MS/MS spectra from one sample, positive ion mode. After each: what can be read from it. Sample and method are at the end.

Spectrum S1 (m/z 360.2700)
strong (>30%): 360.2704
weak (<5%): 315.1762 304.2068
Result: Ion formula C26H34N+; adduct and structure open. A better scan would help confirm this. Retention time: 874 s.

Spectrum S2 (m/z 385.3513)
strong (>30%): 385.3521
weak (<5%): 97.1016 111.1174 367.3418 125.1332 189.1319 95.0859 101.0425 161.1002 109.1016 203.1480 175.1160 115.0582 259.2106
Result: Tentative composition C24H49OS+. Confidence 0.76. Retention time: 894 s.
Peak formulas, by exact mass: 95.0859: C7H11+ | 97.1016: C7H13+ | 101.0425: C5H9S+ | 109.1016: C8H13+ | 111.1174: C8H15+ | 115.0582: C6H11S+ | 125.1332: C9H17+ | 161.1002: C8H17OS+ | 175.1160: C9H19OS+ | 189.1319: C10H21OS+ (loss of C14H28) | 203.1480: C11H23OS+ (loss of C13H26) | 259.2106: C15H31OS+ (loss of C9H18) | 367.3418: C24H47S+ (loss of H2O) | 385.3521: C24H49OS+ (precursor)

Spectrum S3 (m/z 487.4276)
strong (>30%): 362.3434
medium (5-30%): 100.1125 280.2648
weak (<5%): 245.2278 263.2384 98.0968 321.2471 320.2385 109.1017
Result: Tentative composition C31H55N2O2+. Confidence 0.85. Retention time: 864 s.
Peak formulas, by exact mass: 100.1125: C6H14N+ | 280.2648: C18H34NO+ | 362.3434: C24H44NO+ (loss of C7H11NO)

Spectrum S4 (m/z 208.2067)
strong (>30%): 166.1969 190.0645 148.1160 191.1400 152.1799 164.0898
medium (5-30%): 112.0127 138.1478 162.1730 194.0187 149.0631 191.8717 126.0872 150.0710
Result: Tentative composition C14H26N+. A better scan would help confirm this. Some main peaks are unassigned, so the spectrum may be mixed. Retention time: 870 s.

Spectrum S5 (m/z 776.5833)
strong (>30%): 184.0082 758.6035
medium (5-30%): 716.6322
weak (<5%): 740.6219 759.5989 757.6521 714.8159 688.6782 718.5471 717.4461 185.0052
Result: Tentative composition C42H83NO9P+. This ion alone may not settle the call. Confidence 0.63. Retention time: 880 s.

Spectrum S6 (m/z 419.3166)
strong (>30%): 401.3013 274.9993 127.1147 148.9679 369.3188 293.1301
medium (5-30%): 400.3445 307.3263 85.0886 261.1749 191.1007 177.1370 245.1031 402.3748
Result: Tentative composition C26H43O4+. Some main peaks are unassigned, so the spectrum may be mixed. Retention time: 860 s.

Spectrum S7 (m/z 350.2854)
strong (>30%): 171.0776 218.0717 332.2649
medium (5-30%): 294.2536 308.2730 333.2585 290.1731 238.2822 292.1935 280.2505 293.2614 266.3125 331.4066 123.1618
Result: Neutral losses: NH3 to 333.2585. Retention time: 897 s.

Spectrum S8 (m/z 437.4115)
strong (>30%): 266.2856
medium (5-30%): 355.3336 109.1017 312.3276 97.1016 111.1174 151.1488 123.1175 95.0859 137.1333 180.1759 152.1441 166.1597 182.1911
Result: Tentative composition C27H53N2O2+. Confidence 0.77. Retention time: 896 s.
Peak formulas, by exact mass: 95.0859: C7H11+ | 97.1016: C7H13+ | 109.1017: C8H13+ | 111.1174: C8H15+ | 123.1175: C9H15+ | 137.1333: C10H17+ | 151.1488: C11H19+ | 152.1441: C10H18N+ | 166.1597: C11H20N+ | 180.1759: C12H22N+ | 182.1911: C12H24N+ | 266.2856: C18H36N+ (loss of C9H17NO2) | 312.3276: C20H42NO+ (loss of C7H11NO) | 355.3336: C21H43N2O2+ (loss of C6H10)

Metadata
Source: Homo sapiens
MS platform: LTQ Orbitrap Velos
Sample metadata: treatment: SARS-CoV-2 infection (USA-WA1/2020); time: 24 h; strain: HEK293T-ACE2; material: cells
Title: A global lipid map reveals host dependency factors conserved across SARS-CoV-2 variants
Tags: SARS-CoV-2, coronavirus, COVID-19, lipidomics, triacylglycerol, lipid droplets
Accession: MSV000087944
